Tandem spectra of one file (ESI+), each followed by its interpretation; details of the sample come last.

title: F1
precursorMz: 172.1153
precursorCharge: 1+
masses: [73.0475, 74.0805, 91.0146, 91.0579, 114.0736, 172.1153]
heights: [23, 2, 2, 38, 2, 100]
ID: Best ion formula, uncertain: C9H18NS+. Observed at 1056 s.

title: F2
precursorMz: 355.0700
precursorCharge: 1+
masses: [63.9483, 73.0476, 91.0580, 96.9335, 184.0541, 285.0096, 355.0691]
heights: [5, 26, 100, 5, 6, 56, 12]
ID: Reads as siloxane background ion. Observed at 1057 s.

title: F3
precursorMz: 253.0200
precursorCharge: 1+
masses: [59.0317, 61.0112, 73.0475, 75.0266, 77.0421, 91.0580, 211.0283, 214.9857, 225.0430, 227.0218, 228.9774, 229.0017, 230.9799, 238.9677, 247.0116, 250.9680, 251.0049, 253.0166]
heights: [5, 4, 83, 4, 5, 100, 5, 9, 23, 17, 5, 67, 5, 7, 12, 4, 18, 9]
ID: Reads as iron adduct ion (FeC7H17O4S+). Observed at 1058 s.

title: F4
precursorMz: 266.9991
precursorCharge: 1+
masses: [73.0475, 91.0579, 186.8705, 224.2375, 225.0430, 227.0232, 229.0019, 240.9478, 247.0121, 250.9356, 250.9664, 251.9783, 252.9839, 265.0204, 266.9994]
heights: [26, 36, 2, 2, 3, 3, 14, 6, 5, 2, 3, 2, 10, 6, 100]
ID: Reads as metal adduct ion. Observed at 1058 s.

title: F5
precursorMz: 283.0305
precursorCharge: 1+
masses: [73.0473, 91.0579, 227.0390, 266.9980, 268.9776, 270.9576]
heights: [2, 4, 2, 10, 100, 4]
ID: Reads as inorganic or metal-containing ion. Observed at 1060 s.

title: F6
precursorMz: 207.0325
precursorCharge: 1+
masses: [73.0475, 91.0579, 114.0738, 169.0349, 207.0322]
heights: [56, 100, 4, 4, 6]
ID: Reads as metal adduct ion. Observed at 1061 s.

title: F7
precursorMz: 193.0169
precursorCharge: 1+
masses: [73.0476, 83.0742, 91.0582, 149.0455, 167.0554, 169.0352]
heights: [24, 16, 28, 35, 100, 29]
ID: Reads as siloxane background ion. Observed at 1061 s.

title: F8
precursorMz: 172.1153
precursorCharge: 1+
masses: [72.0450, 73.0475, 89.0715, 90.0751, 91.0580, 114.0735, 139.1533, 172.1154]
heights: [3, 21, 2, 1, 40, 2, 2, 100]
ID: No confident formula. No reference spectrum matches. Observed at 1063 s.

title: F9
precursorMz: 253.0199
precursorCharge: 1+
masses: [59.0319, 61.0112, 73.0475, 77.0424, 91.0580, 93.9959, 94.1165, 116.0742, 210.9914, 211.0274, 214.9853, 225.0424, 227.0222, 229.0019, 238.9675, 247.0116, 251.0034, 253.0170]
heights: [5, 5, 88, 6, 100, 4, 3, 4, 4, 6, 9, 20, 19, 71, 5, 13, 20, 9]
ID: Reads as iron adduct ion (FeC7H17O4S+). Observed at 1063 s.

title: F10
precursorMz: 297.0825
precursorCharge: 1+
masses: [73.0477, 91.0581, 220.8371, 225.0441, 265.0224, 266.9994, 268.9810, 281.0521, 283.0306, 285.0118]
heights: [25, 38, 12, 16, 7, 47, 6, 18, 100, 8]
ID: Reads as iron adduct ion (FeC10H25O4S+). Observed at 1064 s.

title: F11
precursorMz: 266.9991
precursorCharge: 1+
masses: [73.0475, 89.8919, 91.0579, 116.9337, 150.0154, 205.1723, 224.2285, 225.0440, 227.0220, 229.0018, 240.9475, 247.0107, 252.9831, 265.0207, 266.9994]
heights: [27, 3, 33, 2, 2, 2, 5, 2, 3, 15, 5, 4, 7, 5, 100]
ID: Reads as metal adduct ion. Observed at 1065 s.

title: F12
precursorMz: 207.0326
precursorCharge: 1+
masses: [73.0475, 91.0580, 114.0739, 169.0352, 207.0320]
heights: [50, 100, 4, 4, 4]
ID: Reads as metal adduct ion. Observed at 1066 s.

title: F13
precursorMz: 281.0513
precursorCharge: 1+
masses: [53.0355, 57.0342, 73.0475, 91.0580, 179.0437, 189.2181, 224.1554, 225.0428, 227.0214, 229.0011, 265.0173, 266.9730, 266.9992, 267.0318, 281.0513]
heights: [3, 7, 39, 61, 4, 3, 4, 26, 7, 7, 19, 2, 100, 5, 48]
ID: Reads as siloxane background ion. Observed at 1068 s.

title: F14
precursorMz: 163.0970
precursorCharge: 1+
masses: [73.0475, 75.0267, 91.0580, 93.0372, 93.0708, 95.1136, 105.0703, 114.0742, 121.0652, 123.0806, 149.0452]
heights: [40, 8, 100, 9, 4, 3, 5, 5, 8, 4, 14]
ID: No confident formula. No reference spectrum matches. Observed at 1068 s.

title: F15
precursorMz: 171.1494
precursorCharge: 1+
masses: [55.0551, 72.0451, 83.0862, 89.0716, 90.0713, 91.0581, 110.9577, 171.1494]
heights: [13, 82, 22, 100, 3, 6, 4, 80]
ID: Ion C9H19N2O+, likely [M+H]+ of C9H18N2O; structure open. Observed at 1069 s.
Possible structures for C9H18N2O [M+H]+ (probability): 3-Cyclohexyl-1,1-dimethylurea, CN(C)C(=O)NC1CCCCC1 (14%); something else (86%)

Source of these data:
Instrument: Q Exactive HF
Run type: pooled QC
Method: native setup
Dataset: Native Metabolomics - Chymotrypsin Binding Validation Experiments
